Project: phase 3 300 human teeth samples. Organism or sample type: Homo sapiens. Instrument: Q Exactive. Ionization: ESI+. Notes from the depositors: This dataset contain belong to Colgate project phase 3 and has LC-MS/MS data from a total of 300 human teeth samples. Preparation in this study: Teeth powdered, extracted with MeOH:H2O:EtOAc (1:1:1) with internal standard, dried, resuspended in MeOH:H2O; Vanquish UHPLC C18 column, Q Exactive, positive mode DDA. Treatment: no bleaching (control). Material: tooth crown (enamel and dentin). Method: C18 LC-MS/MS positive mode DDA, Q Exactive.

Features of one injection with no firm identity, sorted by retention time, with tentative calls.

{"title": "F1", "parent_mz": 311.2082, "charge_state": "1+", "rt_sec": 116, "mz_array": [129.1026,86.0966,72.0811,200.1400,157.1338,185.1286,130.1063,210.1241,70.0655], "intensity_array": [1000,148,146,107,88,48,43,38,33], "ion": ["C6H13N2O+ (loss of C9H14N2O2)","C5H12N+","C4H10N+","C9H18N3O2+ (loss of C6H9NO)","C8H17N2O+ (loss of C7H10N2O2)","C9H17N2O2+ (loss of C6H10N2O)","","",""]}
-> Ion formula probably C15H27N4O3+. Another ion of the same compound would help confirm this. Confidence 0.71.

{"title": "F2", "parent_mz": 135.1019, "charge_state": "1+", "rt_sec": 116, "mz_array": [73.0651,89.0598,59.0496,91.0544,73.0287,90.9476,55.9348,104.0632], "intensity_array": [1000,196,102,97,86,52,38,33], "ion": ["C4H9O+ (loss of C2H6O2)","C4H9O2+ (loss of C2H6O)","C3H7O+ (loss of C3H8O2)","","C3H5O2+ (loss of C3H10O)","","",""]}
-> [M+H]+ of C6H14O3; best candidate, uncertain: 2-(2-Ethoxyethoxy)ethanol, CCOCCOCCO. Likely class: Organooxygen compounds. Confidence 0.55.
Chance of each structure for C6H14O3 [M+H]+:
2-(2-Ethoxyethoxy)ethanol, CCOCCOCCO, p=0.55
not listed, p=0.45

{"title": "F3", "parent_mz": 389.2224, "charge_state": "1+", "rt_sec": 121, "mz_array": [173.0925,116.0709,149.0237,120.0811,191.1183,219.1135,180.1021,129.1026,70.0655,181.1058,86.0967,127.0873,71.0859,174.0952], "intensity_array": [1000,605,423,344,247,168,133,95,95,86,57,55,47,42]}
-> Tentative formulas, best first: C17H33N4O4S+, score 0.39. Small ions: 173.0925 C7H13N2O3+, 129.1026 C6H13N2O+, 127.0873 C6H11N2O+, 120.0811 C8H10N+, 116.0709 C5H10NO2+, 86.0967 C5H12N+, 70.0655 C4H8N+. Commonly read as 120.0811 (phenylalanine immonium), though other structures fit.
